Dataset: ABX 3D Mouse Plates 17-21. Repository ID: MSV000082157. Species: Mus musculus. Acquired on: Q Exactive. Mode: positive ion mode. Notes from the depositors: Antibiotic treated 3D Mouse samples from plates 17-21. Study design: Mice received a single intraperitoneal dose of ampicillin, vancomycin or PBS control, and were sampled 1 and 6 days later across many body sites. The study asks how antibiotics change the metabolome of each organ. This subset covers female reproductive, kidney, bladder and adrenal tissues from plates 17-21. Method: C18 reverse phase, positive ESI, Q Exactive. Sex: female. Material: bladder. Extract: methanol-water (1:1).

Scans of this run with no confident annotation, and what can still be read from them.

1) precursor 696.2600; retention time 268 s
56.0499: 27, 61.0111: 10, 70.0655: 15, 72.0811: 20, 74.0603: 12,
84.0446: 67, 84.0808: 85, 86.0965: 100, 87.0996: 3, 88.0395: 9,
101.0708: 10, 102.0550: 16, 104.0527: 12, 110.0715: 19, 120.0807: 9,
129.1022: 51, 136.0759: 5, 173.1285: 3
Small ions: 129.1022 C6H13N2O+, 120.0807 C8H10N+, 110.0715 C5H8N3+, 102.0550 C4H8NO2+, 101.0708 C4H9N2O+, 88.0395 C3H6NO2+, 86.0965 C5H12N+, 84.0808 C5H10N+, 84.0446 C4H6NO+, 74.0603 C3H8NO+, 72.0811 C4H10N+, 70.0655 C4H8N+. Formula: undetermined. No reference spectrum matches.

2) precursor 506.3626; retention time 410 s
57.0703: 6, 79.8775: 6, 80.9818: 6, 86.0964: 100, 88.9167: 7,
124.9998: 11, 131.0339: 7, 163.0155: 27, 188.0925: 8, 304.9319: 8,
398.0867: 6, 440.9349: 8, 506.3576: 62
Small ions: 131.0339 C5H7O4+, 86.0964 C5H12N+, 57.0703 C4H9+. Formula: undetermined. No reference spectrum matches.

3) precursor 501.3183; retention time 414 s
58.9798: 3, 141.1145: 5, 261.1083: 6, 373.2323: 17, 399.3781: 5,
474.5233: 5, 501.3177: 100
Ion formula probably C28H46NaO6+. A better scan would help confirm this.

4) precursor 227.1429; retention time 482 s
72.9376: 4, 90.9768: 8, 209.1323: 80 = C16H17+ (loss of H2O), 214.0615: 6, 217.2550: 5,
227.1430: 100 = C16H19O+ (precursor)
Likely formula C16H18O ([M+H]+, ion C16H19O+). (p = 0.90).
Ranked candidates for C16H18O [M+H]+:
OC12C3CCC(C3)C1C1CC2c2ccccc21: 0.12
CC1(C)OC(C)(C)c2cccc3cccc1c23: 0.03
none of these: 0.85

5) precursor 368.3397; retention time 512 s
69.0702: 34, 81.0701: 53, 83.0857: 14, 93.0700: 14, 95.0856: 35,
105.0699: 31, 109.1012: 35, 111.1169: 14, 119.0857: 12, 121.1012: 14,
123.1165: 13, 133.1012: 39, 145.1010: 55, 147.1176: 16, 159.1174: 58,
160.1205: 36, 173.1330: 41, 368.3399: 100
Small ions: 145.1010 C11H13+, 133.1012 C10H13+, 123.1165 C9H15+, 121.1012 C9H13+, 119.0857 C9H11+, 111.1169 C8H15+, 109.1012 C8H13+, 105.0699 C8H9+, 95.0856 C7H11+, 93.0700 C7H9+, 83.0857 C6H11+, 81.0701 C6H9+, 69.0702 C5H9+. Formula: undetermined. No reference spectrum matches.

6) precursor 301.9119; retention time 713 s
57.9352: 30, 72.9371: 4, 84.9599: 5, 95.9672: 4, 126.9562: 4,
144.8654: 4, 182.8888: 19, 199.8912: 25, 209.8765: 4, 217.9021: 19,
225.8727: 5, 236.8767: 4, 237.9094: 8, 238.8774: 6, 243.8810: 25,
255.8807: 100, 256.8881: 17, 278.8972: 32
Reads as inorganic or metal-containing ion. (p = 0.80)
